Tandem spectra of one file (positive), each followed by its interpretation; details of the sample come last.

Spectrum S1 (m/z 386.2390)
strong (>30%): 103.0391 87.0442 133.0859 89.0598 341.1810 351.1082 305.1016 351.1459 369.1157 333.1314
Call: Composition C16H36NO9+; not identified further. This scan alone may not settle the call. Some main peaks are unassigned, so the spectrum may be mixed. RT 3.4 min.

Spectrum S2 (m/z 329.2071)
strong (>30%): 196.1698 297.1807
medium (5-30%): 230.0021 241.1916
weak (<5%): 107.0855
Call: Precursor loses CH4O to 297.1807. Tentative formulas, best first: C16H29N2O5+ (79% of fragment height). RT 3.4 min.

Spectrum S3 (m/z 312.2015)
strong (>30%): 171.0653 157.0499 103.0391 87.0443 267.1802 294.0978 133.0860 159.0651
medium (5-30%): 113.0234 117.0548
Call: Ion C13H30NO7+, likely [M+NH4]+ of C13H26O7; structure open. This scan alone may not settle the call. (p = 0.89). RT 3.4 min.
Peak assignments: 87.0443: C4H7O2+ | 103.0391: C4H7O3+ | 113.0234: C5H5O3+ (loss of C8H25NO4) | 117.0548: C5H9O3+ (loss of C8H21NO4) | 133.0860: C6H13O3+ (loss of C7H17NO4) | 157.0499: C7H9O4+ (loss of C6H21NO3) | 159.0651: C7H11O4+ (loss of C6H19NO3) | 171.0653: C8H11O4+ (loss of C5H19NO3) | 267.1802: C12H27O6+ (loss of CH3NO)

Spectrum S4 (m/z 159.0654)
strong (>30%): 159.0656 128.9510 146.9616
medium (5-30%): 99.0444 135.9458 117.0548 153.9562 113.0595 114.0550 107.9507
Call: Ion C7H11O4+, likely [M+H]+ of C7H10O4; structure open. RT 3.5 min.

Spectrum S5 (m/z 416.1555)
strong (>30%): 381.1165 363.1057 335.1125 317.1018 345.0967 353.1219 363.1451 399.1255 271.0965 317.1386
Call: Ion C18H26NO10+, likely [M+NH4]+ of C18H22O10; structure open. RT 3.5 min.

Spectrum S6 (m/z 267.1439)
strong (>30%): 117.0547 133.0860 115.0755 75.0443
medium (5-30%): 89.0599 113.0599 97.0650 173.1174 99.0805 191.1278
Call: Ion C11H23O7+, likely [M+H]+ of C11H22O7; structure open. (p = 0.85). RT 3.4 min.
Peak assignments: 75.0443: C3H7O2+ (loss of C8H16O5) | 89.0599: C4H9O2+ (loss of C7H14O5) | 97.0650: C6H9O+ (loss of C5H14O6) | 99.0805: C6H11O+ (loss of C5H12O6) | 113.0599: C6H9O2+ (loss of C5H14O5) | 115.0755: C6H11O2+ (loss of C5H12O5) | 117.0547: C5H9O3+ (loss of C6H14O4) | 133.0860: C6H13O3+ (loss of C5H10O4) | 173.1174: C9H17O3+ (loss of C2H6O4) | 191.1278: C9H19O4+ (loss of C2H4O3)

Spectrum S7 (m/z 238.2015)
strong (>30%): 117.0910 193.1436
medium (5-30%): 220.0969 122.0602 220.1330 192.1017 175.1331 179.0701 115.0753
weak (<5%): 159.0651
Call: Ion C11H28NO4+, likely [M+NH4]+ of C11H24O4; structure open. (p = 0.86). RT 3.4 min.
Peak assignments: 115.0753: C6H11O2+ (loss of C5H17NO2) | 117.0910: C6H13O2+ (loss of C5H15NO2) | 175.1331: C9H19O3+ (loss of C2H9NO) | 193.1436: C9H21O4+ (loss of C2H7N)

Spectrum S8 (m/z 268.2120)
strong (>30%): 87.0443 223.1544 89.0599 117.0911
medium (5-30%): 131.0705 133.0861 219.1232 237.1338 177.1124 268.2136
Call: Ion C12H30NO5+, likely [M+NH4]+ of C12H26O5; structure open. (p = 0.85). RT 3.5 min.
Peak assignments: 87.0443: C4H7O2+ (loss of C8H23NO3) | 89.0599: C4H9O2+ (loss of C8H21NO3) | 117.0911: C6H13O2+ (loss of C6H17NO3) | 131.0705: C6H11O3+ (loss of C6H19NO2) | 133.0861: C6H13O3+ (loss of C6H17NO2) | 223.1544: C10H23O5+ (loss of C2H7N) | 268.2136: C12H30NO5+ precursor

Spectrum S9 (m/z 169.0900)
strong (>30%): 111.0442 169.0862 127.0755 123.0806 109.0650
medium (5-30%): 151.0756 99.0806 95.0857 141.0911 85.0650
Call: Unknown. RT 3.6 min.

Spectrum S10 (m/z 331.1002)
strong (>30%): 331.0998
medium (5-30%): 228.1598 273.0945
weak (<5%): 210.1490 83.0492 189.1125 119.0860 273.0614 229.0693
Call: Tentative composition C12H20NaO9+. Another ion of the same compound would help confirm this. RT 3.5 min.

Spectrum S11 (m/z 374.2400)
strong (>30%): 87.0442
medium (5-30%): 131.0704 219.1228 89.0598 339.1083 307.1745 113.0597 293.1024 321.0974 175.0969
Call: Fragments with one fitting formula: 131.0704 C6H11O3+, 113.0597 C6H9O2+, 89.0598 C4H9O2+, 87.0442 C4H7O2+. RT 3.5 min.

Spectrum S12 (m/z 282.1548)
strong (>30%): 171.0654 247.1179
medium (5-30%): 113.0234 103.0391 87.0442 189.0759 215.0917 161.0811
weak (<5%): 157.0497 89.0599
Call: Ion C11H24NO7+, likely [M+NH4]+ of C11H20O7; structure open. (p = 0.87). RT 3.6 min.
Peak assignments: 87.0442: C4H7O2+ (loss of C7H17NO5) | 103.0391: C4H7O3+ (loss of C7H17NO4) | 113.0234: C5H5O3+ (loss of C6H19NO4) | 161.0811: C7H13O4+ (loss of C4H11NO3) | 171.0654: C8H11O4+ (loss of C3H13NO3) | 189.0759: C8H13O5+ (loss of C3H11NO2) | 215.0917: C10H15O5+ (loss of CH9NO2) | 247.1179: C11H19O6+ (loss of H2O + NH3)

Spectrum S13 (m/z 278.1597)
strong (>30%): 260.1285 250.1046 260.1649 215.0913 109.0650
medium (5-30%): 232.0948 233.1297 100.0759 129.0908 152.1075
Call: Fragments with one fitting formula: 152.1075 C9H14NO+, 129.0908 C7H13O2+, 100.0759 C5H10NO+. RT 3.5 min.

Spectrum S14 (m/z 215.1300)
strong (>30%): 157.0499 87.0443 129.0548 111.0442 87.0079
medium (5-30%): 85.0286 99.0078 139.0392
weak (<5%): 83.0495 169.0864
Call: Fragments with one fitting formula: 157.0499 C7H9O4+. RT 3.6 min.

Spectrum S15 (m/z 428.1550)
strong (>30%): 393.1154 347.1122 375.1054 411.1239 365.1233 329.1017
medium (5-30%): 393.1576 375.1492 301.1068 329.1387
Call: Ion C19H26NO10+, likely [M+NH4]+ of C19H22O10; structure open. RT 3.4 min.

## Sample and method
Source given for the study: environmental samples
Instrument: Q Exactive
Setting: coral reef, Moorea
Material: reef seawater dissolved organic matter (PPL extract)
Extract: solid-phase extraction (PPL)
Data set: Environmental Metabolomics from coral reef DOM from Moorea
